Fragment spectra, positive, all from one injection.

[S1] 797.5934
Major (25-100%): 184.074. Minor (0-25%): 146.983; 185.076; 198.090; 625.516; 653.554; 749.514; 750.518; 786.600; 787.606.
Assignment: Ion formula probably C45H83NO8P+. Elutes at 8.4 min.

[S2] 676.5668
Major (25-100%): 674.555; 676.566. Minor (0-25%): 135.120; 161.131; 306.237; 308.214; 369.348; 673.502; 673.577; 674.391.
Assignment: Ion formula probably C40H79KNO4+. Another ion of the same compound would help confirm this. Elutes at 8.9 min.

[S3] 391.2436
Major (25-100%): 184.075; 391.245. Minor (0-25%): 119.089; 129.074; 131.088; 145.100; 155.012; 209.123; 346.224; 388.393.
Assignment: Mass differences fit CH3NO to 346.224. No formula scored well. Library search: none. Elutes at 7.0 min.

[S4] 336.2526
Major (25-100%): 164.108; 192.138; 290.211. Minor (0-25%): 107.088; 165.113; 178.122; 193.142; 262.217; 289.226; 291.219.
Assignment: Ion C20H34NO3+, likely [M+H]+ of C20H33NO3; structure open. Elutes at 6.9 min.
Peak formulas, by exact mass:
  178.122 C11H16NO+
  192.138 C12H18NO+
  262.217 C17H28NO+ (C3H6O2 lost)
  290.211 C18H28NO2+ (C2H6O lost)

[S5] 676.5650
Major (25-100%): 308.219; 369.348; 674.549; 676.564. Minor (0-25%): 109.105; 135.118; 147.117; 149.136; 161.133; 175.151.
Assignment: Fragments with one fitting formula: 161.133 C12H17+, 147.117 C11H15+, 135.118 C10H15+. No formula scored well. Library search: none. Elutes at 8.7 min.

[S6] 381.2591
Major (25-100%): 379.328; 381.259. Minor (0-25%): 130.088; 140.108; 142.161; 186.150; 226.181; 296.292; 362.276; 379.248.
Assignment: Fragments with one fitting formula: 140.108 C8H14NO+, 130.088 C6H12NO2+. No formula scored well. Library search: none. Elutes at 5.3 min.

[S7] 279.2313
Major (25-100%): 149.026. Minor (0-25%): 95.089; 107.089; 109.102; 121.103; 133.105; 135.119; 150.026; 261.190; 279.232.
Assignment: Ion formula probably C18H31O2+. Much of the strong signal is not assigned to this ion. Elutes at 5.1 min.

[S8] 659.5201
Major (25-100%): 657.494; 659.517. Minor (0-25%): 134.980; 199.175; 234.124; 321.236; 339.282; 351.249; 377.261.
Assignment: Ion formula C39H72NaO6+; adduct and structure open. This scan alone may not settle the call. Elutes at 9.2 min.

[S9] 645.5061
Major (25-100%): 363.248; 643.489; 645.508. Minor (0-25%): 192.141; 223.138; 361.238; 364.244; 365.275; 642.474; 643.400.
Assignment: Ion formula probably C38H70NaO6+. This scan alone may not settle the call. Elutes at 9.0 min.

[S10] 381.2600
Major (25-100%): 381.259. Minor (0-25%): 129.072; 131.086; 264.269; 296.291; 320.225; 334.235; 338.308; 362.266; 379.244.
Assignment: Fragments with one fitting formula: 131.086 C10H11+. No formula scored well. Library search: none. Elutes at 5.4 min.

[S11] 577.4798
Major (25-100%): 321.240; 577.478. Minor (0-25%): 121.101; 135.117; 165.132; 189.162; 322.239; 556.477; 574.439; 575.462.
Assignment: Ion formula probably C36H65O5+. Elutes at 9.1 min.
Peak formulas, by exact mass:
  121.101 C9H13+
  135.117 C10H15+
  189.162 C14H21+
  321.240 C20H33O3+
  577.478 C36H65O5+ (precursor)

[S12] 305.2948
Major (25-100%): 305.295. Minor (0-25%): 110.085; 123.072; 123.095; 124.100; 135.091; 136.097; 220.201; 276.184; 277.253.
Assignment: Ion formula C20H37N2+; adduct and structure open. This scan alone may not settle the call. Elutes at 8.6 min.

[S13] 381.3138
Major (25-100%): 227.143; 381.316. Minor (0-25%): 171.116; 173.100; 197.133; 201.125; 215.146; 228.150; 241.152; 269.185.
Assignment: Ranked ion formulas (unconfirmed): C27H41O+ (48% of fragment height). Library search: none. Elutes at 8.9 min.

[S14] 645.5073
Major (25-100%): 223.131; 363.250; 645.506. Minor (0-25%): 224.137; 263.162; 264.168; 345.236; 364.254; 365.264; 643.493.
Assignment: Ion formula probably C38H70NaO6+. Elutes at 9.1 min.

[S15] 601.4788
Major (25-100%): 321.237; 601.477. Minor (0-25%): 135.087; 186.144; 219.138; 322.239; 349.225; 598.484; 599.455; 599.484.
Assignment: Ion formula probably C36H66NaO5+. This scan alone may not settle the call. Elutes at 8.9 min.

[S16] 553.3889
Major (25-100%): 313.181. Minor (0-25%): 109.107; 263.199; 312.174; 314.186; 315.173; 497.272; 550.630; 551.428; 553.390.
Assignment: Ion formula probably C30H58NaO5S+. Elutes at 8.9 min.
Structure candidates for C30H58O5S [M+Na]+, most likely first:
  Didodecyl 3,3'-sulphinylbispropionate, CCCCCCCCCCCCOC(=O)CC[S+]([O-])CCC(=O)OCCCCCCCCCCCC 37%
  other 63%

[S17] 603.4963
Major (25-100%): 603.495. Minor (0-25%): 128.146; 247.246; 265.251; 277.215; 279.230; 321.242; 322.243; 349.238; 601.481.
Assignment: Ion formula probably C38H67O5+. Elutes at 9.1 min.

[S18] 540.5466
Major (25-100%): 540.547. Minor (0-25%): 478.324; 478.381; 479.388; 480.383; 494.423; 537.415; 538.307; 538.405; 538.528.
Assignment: Likely inorganic or metal-containing ion. This scan alone may not settle the call. Elutes at 8.7 min.

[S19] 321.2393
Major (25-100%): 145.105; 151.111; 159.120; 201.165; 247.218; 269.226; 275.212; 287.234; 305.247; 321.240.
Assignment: Ion formula probably C20H33O3+. This scan alone may not settle the call. Elutes at 6.8 min.

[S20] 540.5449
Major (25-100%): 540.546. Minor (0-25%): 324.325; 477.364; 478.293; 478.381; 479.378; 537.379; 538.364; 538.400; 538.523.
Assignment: Likely inorganic or metal-containing ion. This scan alone may not settle the call. Elutes at 8.8 min.

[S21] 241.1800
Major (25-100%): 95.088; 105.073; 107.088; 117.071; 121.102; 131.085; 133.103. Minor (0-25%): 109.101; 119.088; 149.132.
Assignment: Ion formula probably C14H25O3+. Much of the strong signal is not assigned to this ion. Elutes at 5.2 min.

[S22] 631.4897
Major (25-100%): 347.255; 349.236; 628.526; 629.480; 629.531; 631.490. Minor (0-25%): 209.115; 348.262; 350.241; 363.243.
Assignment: Ion formula C37H68NaO6+; adduct and structure open. This scan alone may not settle the call. Elutes at 9.1 min.

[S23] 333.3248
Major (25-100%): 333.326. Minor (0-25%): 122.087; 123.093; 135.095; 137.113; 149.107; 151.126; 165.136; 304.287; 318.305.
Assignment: Ion C22H41N2+, likely [M+H]+ of C22H40N2; structure open. Elutes at 9.0 min.

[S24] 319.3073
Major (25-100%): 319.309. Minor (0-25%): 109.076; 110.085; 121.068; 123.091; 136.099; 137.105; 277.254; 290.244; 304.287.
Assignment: Ion formula probably C21H39N2+. This scan alone may not settle the call. Elutes at 8.8 min.

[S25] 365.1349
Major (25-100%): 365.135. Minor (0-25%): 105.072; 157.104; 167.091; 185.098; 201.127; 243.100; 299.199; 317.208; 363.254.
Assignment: Ion formula C20H22NaO5+; adduct and structure open. Another ion of the same compound would help confirm this. Elutes at 6.2 min.

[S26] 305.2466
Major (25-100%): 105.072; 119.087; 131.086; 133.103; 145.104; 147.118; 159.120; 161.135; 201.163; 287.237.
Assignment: Ion C20H33O2+, likely [M+H]+ of C20H32O2; structure open. Much of the strong signal is not assigned to this ion. Elutes at 6.5 min.

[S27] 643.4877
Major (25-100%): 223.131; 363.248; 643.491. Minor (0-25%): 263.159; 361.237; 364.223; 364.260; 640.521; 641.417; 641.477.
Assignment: Ranked ion formulas (unconfirmed): C35H67N2O8+ (75% of fragment height). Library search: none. Elutes at 8.8 min.

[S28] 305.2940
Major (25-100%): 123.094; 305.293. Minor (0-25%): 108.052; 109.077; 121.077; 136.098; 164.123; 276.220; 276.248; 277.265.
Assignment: Ion formula probably C20H37N2+. This scan alone may not settle the call. Elutes at 8.6 min.

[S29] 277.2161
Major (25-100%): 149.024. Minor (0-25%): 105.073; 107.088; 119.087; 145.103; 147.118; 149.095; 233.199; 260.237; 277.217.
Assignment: Ion formula probably C18H29O2+. Much of the strong signal is not assigned to this ion. Elutes at 5.4 min.

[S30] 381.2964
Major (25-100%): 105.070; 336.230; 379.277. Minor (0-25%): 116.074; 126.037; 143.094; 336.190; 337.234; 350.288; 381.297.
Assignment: Ion formula C21H42NaO4+; adduct and structure open. Another ion of the same compound would help confirm this. Elutes at 7.7 min.

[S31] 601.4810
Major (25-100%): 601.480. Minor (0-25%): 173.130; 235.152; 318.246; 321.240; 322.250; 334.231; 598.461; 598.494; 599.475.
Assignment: Ion formula probably C36H66NaO5+. This scan alone may not settle the call. Elutes at 8.9 min.

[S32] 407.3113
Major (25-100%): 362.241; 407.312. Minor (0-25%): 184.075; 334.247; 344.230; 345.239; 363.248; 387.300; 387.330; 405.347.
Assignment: Ion formula probably C23H44NaO4+. Another ion of the same compound would help confirm this. Elutes at 7.8 min.

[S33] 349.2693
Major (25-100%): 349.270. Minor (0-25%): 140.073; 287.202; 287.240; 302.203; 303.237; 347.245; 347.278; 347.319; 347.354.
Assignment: No formula scored well. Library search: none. Elutes at 7.2 min.

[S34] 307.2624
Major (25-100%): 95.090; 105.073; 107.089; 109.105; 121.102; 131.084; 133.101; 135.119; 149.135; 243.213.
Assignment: Ion formula C20H35O2+; adduct and structure open. Much of the strong signal is not assigned to this ion. Elutes at 7.0 min.

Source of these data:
Source given for the study: animalia
MS platform: maXis
Preparation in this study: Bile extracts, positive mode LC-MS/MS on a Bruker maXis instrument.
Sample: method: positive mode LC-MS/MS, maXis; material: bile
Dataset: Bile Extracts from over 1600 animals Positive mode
